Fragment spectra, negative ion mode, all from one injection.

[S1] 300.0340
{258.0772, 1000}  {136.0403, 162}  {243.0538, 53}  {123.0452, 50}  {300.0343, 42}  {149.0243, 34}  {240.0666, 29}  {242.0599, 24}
Ion formula C15H10NO4S-; adduct and structure open. May be an in-source fragment. Much of the strong signal is not assigned to this ion.

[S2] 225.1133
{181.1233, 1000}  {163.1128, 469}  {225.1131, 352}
Ion C12H17O4-, likely [M-H]- of C12H18O4; structure open.
Assigned peaks: 163.1128: C11H15O- (CH2O3 lost) | 181.1233: C11H17O2- (CO2 lost) | 225.1131: C12H17O4- (precursor)

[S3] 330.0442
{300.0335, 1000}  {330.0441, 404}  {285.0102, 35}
Ion C16H12NO5S-, likely [M-H]- of C16H13NO5S; structure open.
Assigned peaks: 300.0335: C15H10NO4S- (CH2O lost) | 330.0441: C16H12NO5S- (precursor)

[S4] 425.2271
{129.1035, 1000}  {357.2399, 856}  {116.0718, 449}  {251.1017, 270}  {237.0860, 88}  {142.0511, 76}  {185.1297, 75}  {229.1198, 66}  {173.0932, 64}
Ion C19H34N2NaO7-, likely [M-H+HCOONa]- of C18H34N2O5; structure open. Likely class: Carboxylic acids and derivatives. This ion alone may not settle the call.
Assigned peaks: 116.0718: C5H10NO2- | 129.1035: C6H13N2O- | 142.0511: C6H8NO3- | 173.0932: C7H13N2O3- | 185.1297: C9H17N2O2- | 229.1198: C10H17N2O4- (C9H17NaO3 lost) | 237.0860: C9H14N2NaO4- (C10H20O3 lost) | 251.1017: C10H16N2NaO4- (C9H18O3 lost) | 357.2399: C18H33N2O5- (CHNaO2 lost)

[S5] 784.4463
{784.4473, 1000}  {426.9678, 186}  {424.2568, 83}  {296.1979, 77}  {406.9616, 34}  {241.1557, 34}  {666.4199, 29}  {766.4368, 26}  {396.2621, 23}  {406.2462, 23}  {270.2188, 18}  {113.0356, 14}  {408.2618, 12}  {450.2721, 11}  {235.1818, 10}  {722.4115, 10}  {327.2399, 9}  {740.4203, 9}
Neutral losses: H2O to 766.4368. By mass alone: 113.0356 C4H5N2O2-.

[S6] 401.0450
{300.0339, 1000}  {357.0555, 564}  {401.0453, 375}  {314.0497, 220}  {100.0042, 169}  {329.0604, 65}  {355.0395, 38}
Ion C18H13N2O7S-, likely [M-H]- of C18H14N2O7S; structure open. Likely class: Carboxylic acids and derivatives.
Assigned peaks: 100.0042: C3H2NO3- | 300.0339: C15H10NO4S- (C3H3NO3 lost) | 314.0497: C16H12NO4S- (C2HNO3 lost) | 329.0604: C16H13N2O4S- (C2O3 lost) | 357.0555: C17H13N2O5S- (CO2 lost) | 401.0453: C18H13N2O7S- (precursor)

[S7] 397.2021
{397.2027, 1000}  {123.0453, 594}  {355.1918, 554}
Ion C24H29O5-, likely [M-H]- of C24H30O5; structure open.
Assigned peaks: 123.0453: C7H7O2- | 355.1918: C22H27O4- (C2H2O lost) | 397.2027: C24H29O5- (precursor)

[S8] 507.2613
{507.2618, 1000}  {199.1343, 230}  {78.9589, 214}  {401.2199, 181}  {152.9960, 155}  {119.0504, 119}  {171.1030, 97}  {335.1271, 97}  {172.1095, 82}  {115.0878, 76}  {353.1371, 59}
Tentative composition C28H35N4O5-.
Ranked candidates for C28H36N4O5 [M-H]-: CC1NC(=O)C(C(C)C)NC(=O)C(Cc2ccc(O)cc2)NCCOc2ccccc2C=CCNC1=O 14% | CCCC1NC(=O)C(C)NC(=O)C(Cc2ccc(O)cc2)NCCOc2ccccc2C=CCNC1=O 4% | not listed 82%
Assigned peaks: 115.0878: C5H11N2O- | 119.0504: C8H7O- | 171.1030: C9H15O3- | 172.1095: C7H14N3O2- | 199.1343: C11H19O3- | 335.1271: C19H17N3O3-• | 401.2199: C21H29N4O4- (C7H6O lost) | 507.2618: C28H35N4O5- (precursor)

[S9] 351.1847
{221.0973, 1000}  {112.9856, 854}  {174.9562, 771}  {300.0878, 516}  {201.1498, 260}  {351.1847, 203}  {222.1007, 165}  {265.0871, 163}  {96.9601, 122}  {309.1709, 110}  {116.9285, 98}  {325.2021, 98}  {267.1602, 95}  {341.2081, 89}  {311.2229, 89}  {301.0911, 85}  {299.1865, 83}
Ion formula C16H31O6S-; adduct and structure open. This scan alone may not settle the call. Much of the strong signal is not assigned to this ion.

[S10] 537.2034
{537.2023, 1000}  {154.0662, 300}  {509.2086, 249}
Tentative composition C32H29N2O6-.
Assigned peaks: 154.0662: C11H8N- | 509.2086: C31H29N2O5- (CO lost) | 537.2023: C32H29N2O6- (precursor)

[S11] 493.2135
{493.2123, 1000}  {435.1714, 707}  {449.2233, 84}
Tentative composition C31H29N2O4-. This scan alone may not settle the call.
Assigned peaks: 435.1714: C28H23N2O3- (C3H6O lost) | 449.2233: C30H29N2O2- (CO2 lost) | 493.2123: C31H29N2O4- (precursor)

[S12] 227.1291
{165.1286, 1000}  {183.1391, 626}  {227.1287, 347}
A weak lead: FA 12:2;O2, C12H20O4, [M-H]-.
Assigned peaks: 165.1286: C11H17O- (CH2O3 lost) | 183.1391: C11H19O2- (CO2 lost) | 227.1287: C12H19O4- (precursor)

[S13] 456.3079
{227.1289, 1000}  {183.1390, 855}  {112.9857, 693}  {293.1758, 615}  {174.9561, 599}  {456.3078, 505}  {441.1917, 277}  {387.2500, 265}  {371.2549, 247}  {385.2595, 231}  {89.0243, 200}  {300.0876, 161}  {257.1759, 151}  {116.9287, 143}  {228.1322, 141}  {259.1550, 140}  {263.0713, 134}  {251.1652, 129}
Ion C23H42N3O6-, likely [M-H]- of C23H43N3O6; structure open. This scan alone may not settle the call.
Assigned peaks: 89.0243: C3H5O3- | 183.1390: C11H19O2- | 227.1289: C12H19O4- | 251.1652: C15H23O3- | 257.1759: C14H25O4- (C9H17N3O2 lost) | 259.1550: C13H23O5- (C10H19N3O lost) | 293.1758: C17H25O4- (C6H17N3O2 lost) | 371.2549: C19H35N2O5- (C4H7NO lost) | 385.2595: C21H37O6- (C2H5N3 lost) | 387.2500: C19H35N2O6- (C4H7N lost) | 456.3078: C23H42N3O6- (precursor)

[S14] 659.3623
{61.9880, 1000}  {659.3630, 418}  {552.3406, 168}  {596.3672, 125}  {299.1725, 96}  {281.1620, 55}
No annotation.

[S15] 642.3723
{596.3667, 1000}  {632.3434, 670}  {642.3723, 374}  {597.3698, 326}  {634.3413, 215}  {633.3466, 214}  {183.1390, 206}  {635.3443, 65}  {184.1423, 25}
Ion formula C30H52N5O10-; adduct and structure open. This scan alone may not settle the call.

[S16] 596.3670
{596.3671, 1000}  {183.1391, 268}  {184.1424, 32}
Ion C29H50N5O8-, likely [M-H]- of C29H51N5O8; structure open. This scan alone may not settle the call.
Assigned peaks: 183.1391: C11H19O2- | 596.3671: C29H50N5O8- (precursor)

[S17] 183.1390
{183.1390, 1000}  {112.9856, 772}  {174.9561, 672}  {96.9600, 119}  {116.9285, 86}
Tentative composition C11H19O2-. Much of the strong signal is not assigned to this ion.

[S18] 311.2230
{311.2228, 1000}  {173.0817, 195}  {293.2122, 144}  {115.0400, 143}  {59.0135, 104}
Likely the lipid FA 18:2;O2 (C18H32O4, [M-H]-).
Assigned peaks: 59.0135: C2H3O2- | 115.0400: C5H7O3- (C13H24O lost) | 173.0817: C8H13O4- (C10H18 lost) | 293.2122: C18H29O3- (H2O lost) | 311.2228: C18H31O4- (precursor)

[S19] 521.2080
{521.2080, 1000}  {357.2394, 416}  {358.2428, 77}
Ion formula C32H29N2O5-; adduct and structure open. This scan alone may not settle the call.

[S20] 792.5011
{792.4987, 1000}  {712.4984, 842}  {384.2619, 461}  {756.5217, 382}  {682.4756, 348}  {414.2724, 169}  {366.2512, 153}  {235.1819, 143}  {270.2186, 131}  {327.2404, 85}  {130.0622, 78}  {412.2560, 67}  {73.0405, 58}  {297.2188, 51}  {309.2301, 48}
[M+Cl]- of C37H71N7O9; a weak lead is Aspercryptin A1, CCCCCCCCCCC(CO)NC(=O)C(CC(N)=O)NC(=O)C(CCCCCC)NC(=O)C(NC(=O)C(NC(=O)C(N)CO)C(C)O)C(C)CC or something close to it. This ion alone may not settle the call.
Assigned peaks: 73.0405: C2H5N2O- | 130.0622: C4H8N3O2- | 235.1819: C14H23N2O- | 270.2186: C14H28N3O2- | 297.2188: C16H29N2O3- | 309.2301: C16H29N4O2- | 327.2404: C16H31N4O3- | 366.2512: C18H32N5O3- | 384.2619: C18H34N5O4- | 414.2724: C19H36N5O5- | 682.4756: C35H64N5O8- (C2H7ClN2O lost) | 792.4987: C37H71ClN7O9- (precursor)

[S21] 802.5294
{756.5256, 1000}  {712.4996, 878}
Ion formula C38H72N7O11-; adduct and structure open. This ion alone may not settle the call.
Assigned peaks: 756.5256: C37H70N7O9- (CH2O2 lost)

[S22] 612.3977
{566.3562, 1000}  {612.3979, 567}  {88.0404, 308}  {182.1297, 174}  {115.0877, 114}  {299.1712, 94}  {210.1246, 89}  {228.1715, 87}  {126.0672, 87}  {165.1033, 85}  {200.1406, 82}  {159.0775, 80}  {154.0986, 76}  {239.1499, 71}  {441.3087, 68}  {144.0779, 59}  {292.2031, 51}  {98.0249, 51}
Ion C30H54N5O8-, likely [M-H]- of C30H55N5O8; structure open. This scan alone may not settle the call.
Ranked candidates for C30H55N5O8 [M-H]-: CCCCCCC(C)C(O)CC(=O)NCC(=O)NC(C(=O)NC(CC(C)C)C(=O)NC(C)C(=O)NC(C)C(=O)O)C(C)C (in silico) 13% | not listed 87%
Assigned peaks: 88.0404: C3H6NO2- | 98.0249: C4H4NO2- | 115.0877: C5H11N2O- | 126.0672: C5H8N3O- | 144.0779: C5H10N3O2- | 154.0986: C7H12N3O- | 159.0775: C6H11N2O3- | 165.1033: C9H13N2O- | 182.1297: C9H16N3O- | 200.1406: C9H18N3O2- | 210.1246: C10H16N3O2- | 228.1715: C11H22N3O2- | 239.1499: C10H23O6- | 292.2031: C16H26N3O2- | 299.1712: C12H27O8- | 441.3087: C22H41N4O5- (C8H13NO3 lost) | 566.3562: C28H48N5O7- (C2H6O lost) | 612.3979: C30H54N5O8- (precursor)

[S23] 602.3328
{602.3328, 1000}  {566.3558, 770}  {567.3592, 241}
Tentative composition C28H49ClN5O7-. This scan alone may not settle the call.
Ranked candidates for C28H49N5O7 [M+Cl]-: Isariin C, CCCCCCC1CC(=O)NCC(=O)NC(C(C)C)C(=O)NC(CC(C)C)C(=O)NC(C)C(=O)NC(C)C(=O)O1 11% | not listed 89%
Assigned peaks: 566.3558: C28H48N5O7- (HCl lost) | 602.3328: C28H49ClN5O7- (precursor)

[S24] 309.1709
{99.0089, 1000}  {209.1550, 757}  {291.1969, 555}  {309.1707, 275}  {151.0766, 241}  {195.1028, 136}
Tentative composition C17H25O5-.
Assigned peaks: 99.0089: C4H3O3- | 151.0766: C9H11O2- (C8H14O3 lost) | 195.1028: C11H15O3- (C6H10O2 lost) | 209.1550: C13H21O2- (C4H4O3 lost) | 309.1707: C17H25O5- (precursor)

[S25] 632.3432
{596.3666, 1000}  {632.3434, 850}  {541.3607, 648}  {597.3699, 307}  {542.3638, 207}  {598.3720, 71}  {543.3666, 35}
Ion C29H51ClN5O8-, likely [M+Cl]- of C29H51N5O8; structure open. This scan alone may not settle the call.
Assigned peaks: 541.3607: C27H49N4O7- (C2H2ClNO lost) | 596.3666: C29H50N5O8- (HCl lost) | 632.3434: C29H51ClN5O8- (precursor)
